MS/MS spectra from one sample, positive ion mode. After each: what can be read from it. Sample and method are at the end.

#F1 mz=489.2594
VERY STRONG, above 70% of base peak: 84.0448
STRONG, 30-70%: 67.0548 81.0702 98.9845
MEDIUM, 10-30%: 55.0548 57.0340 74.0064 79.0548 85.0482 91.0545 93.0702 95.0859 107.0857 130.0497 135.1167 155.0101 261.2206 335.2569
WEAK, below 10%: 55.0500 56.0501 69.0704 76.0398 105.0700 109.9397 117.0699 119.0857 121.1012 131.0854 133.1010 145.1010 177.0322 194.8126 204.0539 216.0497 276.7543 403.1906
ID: Ion formula probably C24H42O8P+. Confidence 0.52. Retention 11.2 min.
Assigned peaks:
55.0548 C4H7+
57.0340 C3H5O+
67.0548 C5H7+
69.0704 C5H9+
79.0548 C6H7+
81.0702 C6H9+
91.0545 C7H7+
93.0702 C7H9+
95.0859 C7H11+
98.9845 H4O4P+
105.0700 C8H9+
107.0857 C8H11+
117.0699 C9H9+
119.0857 C9H11+
121.1012 C9H13+
131.0854 C10H11+
133.1010 C10H13+
135.1167 C10H15+
145.1010 C11H13+
155.0101 C3H8O5P+
177.0322 C6H10O4P+
403.1906 C19H32O7P+

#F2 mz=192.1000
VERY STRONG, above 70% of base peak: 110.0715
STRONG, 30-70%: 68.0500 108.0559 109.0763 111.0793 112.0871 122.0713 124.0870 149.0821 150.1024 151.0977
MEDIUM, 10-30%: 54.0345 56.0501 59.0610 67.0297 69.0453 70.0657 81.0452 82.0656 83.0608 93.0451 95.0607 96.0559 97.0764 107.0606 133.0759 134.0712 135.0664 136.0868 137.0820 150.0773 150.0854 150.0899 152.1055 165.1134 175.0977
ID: Losses from the precursor: C2H2O to 150.0899. Fragments with one fitting formula: 150.1024 C8H12N3+, 136.0868 C7H10N3+, 134.0712 C7H8N3+, 133.0759 C8H9N2+, 124.0870 C6H10N3+, 122.0713 C6H8N3+, 112.0871 C5H10N3+, 97.0764 C5H9N2+, 83.0608 C4H7N2+, 82.0656 C5H8N+, 70.0657 C4H8N+, 69.0453 C3H5N2+, 68.0500 C4H6N+, 59.0610 C2H7N2+, 56.0501 C3H6N+, 54.0345 C3H4N+. Retention 17.6 min.

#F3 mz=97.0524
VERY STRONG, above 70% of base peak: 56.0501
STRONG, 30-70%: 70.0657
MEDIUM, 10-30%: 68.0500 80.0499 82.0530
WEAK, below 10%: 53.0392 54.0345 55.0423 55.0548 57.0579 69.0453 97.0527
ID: Fragments with one fitting formula: 80.0499 C5H6N+, 68.0500 C4H6N+, 56.0501 C3H6N+, 54.0345 C3H4N+. Retention 17.2 min.

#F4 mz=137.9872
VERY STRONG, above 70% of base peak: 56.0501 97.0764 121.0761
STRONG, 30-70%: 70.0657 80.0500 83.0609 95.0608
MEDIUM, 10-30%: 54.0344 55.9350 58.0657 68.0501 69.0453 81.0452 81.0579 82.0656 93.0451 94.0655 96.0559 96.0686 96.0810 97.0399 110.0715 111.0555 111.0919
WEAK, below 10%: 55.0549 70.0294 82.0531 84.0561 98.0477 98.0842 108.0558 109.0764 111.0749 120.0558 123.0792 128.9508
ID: No confident match or formula. Retention 18.5 min.

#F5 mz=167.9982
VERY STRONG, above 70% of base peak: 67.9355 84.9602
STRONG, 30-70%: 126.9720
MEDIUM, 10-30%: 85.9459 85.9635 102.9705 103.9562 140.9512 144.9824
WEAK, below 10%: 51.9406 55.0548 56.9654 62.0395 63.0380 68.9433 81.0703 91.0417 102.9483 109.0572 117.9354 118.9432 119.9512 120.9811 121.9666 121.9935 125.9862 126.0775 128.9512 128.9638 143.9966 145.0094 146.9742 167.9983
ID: Likely inorganic or metal-containing ion. Confidence 0.80. Retention 12.6 min.

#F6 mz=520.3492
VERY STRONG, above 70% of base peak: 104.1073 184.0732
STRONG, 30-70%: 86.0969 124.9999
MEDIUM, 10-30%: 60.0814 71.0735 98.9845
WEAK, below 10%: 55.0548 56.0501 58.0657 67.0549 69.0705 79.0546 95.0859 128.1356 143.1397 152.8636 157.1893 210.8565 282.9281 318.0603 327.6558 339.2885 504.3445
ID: Fragments with one fitting formula: 104.1073 C5H14NO+, 86.0969 C5H12N+, 60.0814 C3H10N+. Retention 14.5 min.

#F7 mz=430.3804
VERY STRONG, above 70% of base peak: 165.0908
STRONG, 30-70%: 164.0831 430.3797
MEDIUM, 10-30%: 121.0649 136.0882 137.0960
WEAK, below 10%: 57.0705 67.0548 71.0861 79.0547 81.0704 83.0497 91.0546 93.0702 95.0859 107.0494 107.0858 109.1013 117.0700 119.0856 122.0726 135.0803 149.0960 152.0832 163.1117 166.0941 177.0909 190.0986 205.1221
ID: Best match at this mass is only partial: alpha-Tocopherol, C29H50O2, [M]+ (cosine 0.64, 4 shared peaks). Fragments with one fitting formula: 121.0649 C8H9O+, 119.0856 C9H11+, 109.1013 C8H13+, 67.0548 C5H7+. Retention 16.9 min.

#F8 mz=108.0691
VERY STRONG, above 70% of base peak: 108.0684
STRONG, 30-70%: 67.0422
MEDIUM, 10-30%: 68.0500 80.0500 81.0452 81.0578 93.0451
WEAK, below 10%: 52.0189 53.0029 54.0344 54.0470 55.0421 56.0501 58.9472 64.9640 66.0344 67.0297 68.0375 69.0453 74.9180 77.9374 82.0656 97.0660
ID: Losses from the precursor: HCN to 81.0578. Fragments with one fitting formula: 93.0451 C5H5N2+, 81.0452 C4H5N2+, 80.0500 C5H6N+, 68.0500 C4H6N+, 67.0297 C3H3N2+, 66.0344 C4H4N+, 54.0344 C3H4N+. Retention 19.9 min.

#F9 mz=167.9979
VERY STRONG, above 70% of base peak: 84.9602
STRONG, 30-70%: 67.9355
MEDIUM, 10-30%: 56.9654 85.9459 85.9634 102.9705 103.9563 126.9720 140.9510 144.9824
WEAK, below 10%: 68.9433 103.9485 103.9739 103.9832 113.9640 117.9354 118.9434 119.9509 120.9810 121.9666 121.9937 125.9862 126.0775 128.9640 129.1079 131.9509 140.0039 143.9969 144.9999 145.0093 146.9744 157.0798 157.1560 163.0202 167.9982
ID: Likely inorganic or metal-containing ion. Confidence 0.80. Retention 11.4 min.

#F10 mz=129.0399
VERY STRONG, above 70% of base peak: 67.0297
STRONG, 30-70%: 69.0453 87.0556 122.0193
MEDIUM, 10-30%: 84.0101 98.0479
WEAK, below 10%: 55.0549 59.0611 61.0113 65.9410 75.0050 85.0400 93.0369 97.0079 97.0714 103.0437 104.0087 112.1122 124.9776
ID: Fragments with one fitting formula: 85.0400 C3H5N2O+. Retention 22.2 min.

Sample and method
Organism: Arabidopsis thaliana
Instrument: Q Exactive
Preparation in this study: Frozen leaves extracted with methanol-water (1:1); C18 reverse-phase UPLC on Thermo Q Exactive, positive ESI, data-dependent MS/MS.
Treatment: wounding
Time: 6 h after wounding
Extract: methanol-water (1:1)
Method: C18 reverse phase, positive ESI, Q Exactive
Material: leaves
Genotype: wild type (Col)
Setting: far-red enriched light
Study: Athaliana WT mutant 0-6h positive mode
